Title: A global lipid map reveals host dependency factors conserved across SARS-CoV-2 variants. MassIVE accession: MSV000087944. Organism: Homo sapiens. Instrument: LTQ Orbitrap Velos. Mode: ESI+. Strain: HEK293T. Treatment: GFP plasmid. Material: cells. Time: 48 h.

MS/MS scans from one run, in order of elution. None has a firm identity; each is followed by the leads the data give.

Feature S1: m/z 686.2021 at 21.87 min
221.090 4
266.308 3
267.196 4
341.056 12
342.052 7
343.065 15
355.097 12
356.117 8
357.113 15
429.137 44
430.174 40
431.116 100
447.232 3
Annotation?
Likely siloxane background ion. This scan alone may not settle the call. Confidence 0.93.

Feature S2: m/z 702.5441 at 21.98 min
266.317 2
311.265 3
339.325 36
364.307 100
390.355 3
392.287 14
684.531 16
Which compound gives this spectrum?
The ion is C39H77NO7P+. This scan alone may not settle the call.

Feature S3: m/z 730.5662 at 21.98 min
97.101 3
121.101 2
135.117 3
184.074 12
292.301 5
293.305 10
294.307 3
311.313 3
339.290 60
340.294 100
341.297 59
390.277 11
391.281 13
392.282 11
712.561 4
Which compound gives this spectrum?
Tentative composition C41H79NO7P+. What was isolated is the M+2 isotope of that ion. Confidence 0.57.

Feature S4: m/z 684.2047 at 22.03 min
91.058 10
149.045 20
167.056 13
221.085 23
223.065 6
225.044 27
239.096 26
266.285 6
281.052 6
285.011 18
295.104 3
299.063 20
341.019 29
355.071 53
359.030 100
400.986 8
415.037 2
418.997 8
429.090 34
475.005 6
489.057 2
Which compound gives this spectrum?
Likely siloxane background ion. Confidence 0.95.

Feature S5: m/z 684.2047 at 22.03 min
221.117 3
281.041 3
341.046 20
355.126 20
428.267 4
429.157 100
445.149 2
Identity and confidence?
Likely siloxane background ion. This scan alone may not settle the call. Confidence 0.93.

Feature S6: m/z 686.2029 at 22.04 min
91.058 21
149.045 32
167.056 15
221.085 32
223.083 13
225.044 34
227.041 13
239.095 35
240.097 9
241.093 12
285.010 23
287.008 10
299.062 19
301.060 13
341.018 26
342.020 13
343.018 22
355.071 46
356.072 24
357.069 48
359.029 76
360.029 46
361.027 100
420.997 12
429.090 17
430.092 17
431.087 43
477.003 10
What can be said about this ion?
Likely siloxane background ion. Confidence 0.95.

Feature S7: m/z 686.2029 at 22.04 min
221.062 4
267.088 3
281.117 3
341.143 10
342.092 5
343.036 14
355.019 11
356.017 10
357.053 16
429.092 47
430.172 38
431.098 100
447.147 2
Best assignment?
Likely siloxane background ion. This scan alone may not settle the call. Confidence 0.93.

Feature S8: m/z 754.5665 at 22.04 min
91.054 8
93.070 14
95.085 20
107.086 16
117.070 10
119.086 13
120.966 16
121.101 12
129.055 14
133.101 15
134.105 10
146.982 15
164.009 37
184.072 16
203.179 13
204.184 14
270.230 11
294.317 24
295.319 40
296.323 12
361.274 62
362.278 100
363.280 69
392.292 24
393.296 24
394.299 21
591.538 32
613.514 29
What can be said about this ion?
Low-mass fragments fit 133.101 C10H13+, 129.055 C6H9O3+, 121.101 C9H13+, 119.086 C9H11+, 117.070 C9H9+, 107.086 C8H11+, 95.085 C7H11+, 93.070 C7H9+, 91.054 C7H7+.

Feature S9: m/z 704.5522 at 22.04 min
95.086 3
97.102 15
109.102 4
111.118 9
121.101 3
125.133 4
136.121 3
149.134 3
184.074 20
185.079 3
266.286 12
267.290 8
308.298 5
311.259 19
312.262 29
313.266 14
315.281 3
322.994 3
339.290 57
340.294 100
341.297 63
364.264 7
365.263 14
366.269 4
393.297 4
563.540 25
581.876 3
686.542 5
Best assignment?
Low-mass fragments fit 111.118 C8H15+, 97.102 C7H13+.

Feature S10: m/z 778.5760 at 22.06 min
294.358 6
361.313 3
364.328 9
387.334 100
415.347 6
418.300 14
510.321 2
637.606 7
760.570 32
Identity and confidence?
The ion is C45H81NO7P+. This scan alone may not settle the call.

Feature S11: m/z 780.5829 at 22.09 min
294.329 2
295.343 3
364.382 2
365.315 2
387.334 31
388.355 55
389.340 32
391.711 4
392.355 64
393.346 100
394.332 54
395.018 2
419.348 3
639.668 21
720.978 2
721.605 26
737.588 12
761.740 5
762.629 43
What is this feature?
Tentative composition C45H81NO7P+. What was isolated is the M+2 isotope of that ion.

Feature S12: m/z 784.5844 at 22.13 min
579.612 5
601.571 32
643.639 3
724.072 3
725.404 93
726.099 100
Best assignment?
Tentative composition C42H84NNaO8P+. This scan alone may not settle the call. Much of the strong signal is not assigned to this ion.

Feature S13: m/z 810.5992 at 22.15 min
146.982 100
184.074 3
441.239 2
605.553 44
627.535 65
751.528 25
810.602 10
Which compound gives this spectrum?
The ion is C44H86NNaO8P+. This scan alone may not settle the call. Confidence 0.92.
Fragment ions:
146.982 C2H5NaO4P+
605.553 C39H73O4+
751.528 C41H77NaO8P+ loss of C3H9N
810.602 C44H86NNaO8P+ (precursor)

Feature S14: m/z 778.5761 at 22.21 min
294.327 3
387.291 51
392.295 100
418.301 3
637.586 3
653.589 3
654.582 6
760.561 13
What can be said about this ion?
The ion is C45H81NO7P+. Class: Glycerophospholipids. This scan alone may not settle the call. Confidence 0.94.
Fragment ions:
387.291 C25H39O3+
654.582 C43H76NO3+

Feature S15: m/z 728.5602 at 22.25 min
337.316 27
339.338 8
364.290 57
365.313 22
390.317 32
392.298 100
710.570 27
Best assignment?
Tentative composition C41H79NO7P+.

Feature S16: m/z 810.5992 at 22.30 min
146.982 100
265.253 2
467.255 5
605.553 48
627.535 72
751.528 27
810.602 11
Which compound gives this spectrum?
Tentative composition C44H86NNaO8P+. This scan alone may not settle the call. Confidence 0.88.
Fragment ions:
146.982 C2H5NaO4P+
467.255 C23H41NaO6P+
605.553 C39H73O4+
751.528 C41H77NaO8P+ loss of C3H9N
810.602 C44H86NNaO8P+ (precursor)

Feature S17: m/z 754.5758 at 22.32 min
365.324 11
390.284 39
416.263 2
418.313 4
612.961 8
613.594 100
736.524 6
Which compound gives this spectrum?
Tentative composition C43H81NO7P+. Class: Glycerophospholipids. Confidence 0.77.
Fragment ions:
613.594 C42H77O2+

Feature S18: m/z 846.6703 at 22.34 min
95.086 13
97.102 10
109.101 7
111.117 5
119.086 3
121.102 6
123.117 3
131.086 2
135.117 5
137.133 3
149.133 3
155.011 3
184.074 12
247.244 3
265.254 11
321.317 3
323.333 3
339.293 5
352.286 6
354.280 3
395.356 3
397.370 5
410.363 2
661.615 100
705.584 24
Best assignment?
Low-mass fragments fit 135.117 C10H15+, 121.102 C9H13+, 109.101 C8H13+, 97.102 C7H13+, 95.086 C7H11+.

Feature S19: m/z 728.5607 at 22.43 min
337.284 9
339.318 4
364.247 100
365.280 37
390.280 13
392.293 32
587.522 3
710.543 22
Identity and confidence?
Tentative composition C41H79NO7P+.
